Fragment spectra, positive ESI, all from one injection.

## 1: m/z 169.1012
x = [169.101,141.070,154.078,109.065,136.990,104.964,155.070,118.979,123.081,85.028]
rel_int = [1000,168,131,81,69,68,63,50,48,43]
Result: Composition C13H13+; not identified further. Possibly formed in the source. tR 16.0 min.

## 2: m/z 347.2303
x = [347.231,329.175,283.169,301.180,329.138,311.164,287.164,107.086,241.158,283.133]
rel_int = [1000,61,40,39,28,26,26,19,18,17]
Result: Low-mass fragments fit 107.086 C8H11+. Formula: undetermined. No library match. tR 16.0 min.

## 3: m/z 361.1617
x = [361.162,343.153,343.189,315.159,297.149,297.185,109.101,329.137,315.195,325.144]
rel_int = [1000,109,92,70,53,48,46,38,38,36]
annotation = ["C18H26NaO6+ precursor","C18H24NaO5+ (H2O lost)","","","","","C8H13+","C17H22NaO5+ (CH4O lost)","",""]
Result: Ion formula probably C18H26NaO6+. This ion alone may not settle the call. tR 16.1 min.

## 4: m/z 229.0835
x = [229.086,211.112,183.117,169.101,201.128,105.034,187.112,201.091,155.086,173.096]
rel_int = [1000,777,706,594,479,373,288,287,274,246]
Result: Composition C12H14NaO3+; not identified further. This ion alone may not settle the call. tR 16.1 min.

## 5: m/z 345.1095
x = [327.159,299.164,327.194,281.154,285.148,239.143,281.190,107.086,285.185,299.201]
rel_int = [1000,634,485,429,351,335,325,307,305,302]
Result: Low-mass fragments fit 107.086 C8H11+. Formula: undetermined. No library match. tR 16.2 min.

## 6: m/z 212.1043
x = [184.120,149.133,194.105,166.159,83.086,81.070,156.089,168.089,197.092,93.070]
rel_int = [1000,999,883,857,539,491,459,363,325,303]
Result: Composition C12H15NNaO+; not identified further. This ion alone may not settle the call. tR 16.3 min.

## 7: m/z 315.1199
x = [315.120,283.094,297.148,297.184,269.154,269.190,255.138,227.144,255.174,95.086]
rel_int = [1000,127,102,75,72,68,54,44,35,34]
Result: Neutral losses: CH4O to 283.094. Low-mass fragments fit 95.086 C7H11+. Formula: undetermined. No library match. tR 16.4 min.

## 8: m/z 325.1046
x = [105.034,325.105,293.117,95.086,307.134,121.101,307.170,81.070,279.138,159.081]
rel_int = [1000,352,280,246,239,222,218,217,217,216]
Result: Low-mass fragments fit 121.101 C9H13+, 95.086 C7H11+, 81.070 C6H9+. Candidate ion formulas, none certain: C17H18NaO5+ (70% of fragment height). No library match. tR 16.5 min.

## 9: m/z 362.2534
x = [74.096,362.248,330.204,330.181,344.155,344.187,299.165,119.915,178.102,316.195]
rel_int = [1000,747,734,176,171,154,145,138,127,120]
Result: Low-mass fragments fit 74.096 C4H12N+. Candidate ion formulas, none certain: C18H36NO6+ (35% of fragment height). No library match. tR 16.7 min.

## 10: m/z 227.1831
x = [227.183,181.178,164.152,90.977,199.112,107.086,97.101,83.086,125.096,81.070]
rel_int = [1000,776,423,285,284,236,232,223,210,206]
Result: Ion formula probably C13H24NO2+. The selected precursor is its M+1 isotope peak. tR 17.0 min.

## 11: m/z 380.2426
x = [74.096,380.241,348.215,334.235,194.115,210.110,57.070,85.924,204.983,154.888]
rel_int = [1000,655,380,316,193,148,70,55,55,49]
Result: Low-mass fragments fit 74.096 C4H12N+, 57.070 C4H9+. Formula: undetermined. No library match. tR 17.1 min.

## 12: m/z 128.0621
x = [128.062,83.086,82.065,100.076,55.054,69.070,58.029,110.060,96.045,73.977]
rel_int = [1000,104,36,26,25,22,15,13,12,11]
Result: Formula: undetermined. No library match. tR 17.1 min.

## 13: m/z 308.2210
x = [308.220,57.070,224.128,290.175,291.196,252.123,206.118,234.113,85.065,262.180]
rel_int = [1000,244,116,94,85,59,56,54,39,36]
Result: Neutral losses: NH3 to 291.196, C2H6O to 262.180. Low-mass fragments fit 85.065 C5H9O+, 57.070 C4H9+. Formula: undetermined. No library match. tR 17.3 min.

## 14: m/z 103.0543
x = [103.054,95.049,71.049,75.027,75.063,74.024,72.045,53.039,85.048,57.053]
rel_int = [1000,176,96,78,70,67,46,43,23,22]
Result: Composition C8H7+; not identified further. This ion alone may not settle the call. tR 17.3 min.

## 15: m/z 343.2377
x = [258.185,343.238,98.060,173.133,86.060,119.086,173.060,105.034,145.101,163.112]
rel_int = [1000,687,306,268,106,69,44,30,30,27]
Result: Candidate ion formulas, none certain: C21H31N2O2+ (92% of fragment height). Top candidate: [M+H]+ of C21H30N2O2. Under C21H31N2O2+: assigned ions: 258.185 C17H24NO+, 173.133 C13H17+, 173.060 C11H9O2+, 119.086 C9H11+, 98.060 C5H8NO+, 86.060 C4H8NO+. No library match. tR 17.6 min.

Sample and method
Mass spectrometer: Q Exactive HF
Preparation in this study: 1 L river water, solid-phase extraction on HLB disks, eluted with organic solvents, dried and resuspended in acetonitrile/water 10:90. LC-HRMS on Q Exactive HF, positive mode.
Setting: river, Luxembourg monitoring
Extract: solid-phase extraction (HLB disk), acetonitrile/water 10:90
Method: LC-HRMS Q Exactive HF, positive mode
Material: river surface water
Data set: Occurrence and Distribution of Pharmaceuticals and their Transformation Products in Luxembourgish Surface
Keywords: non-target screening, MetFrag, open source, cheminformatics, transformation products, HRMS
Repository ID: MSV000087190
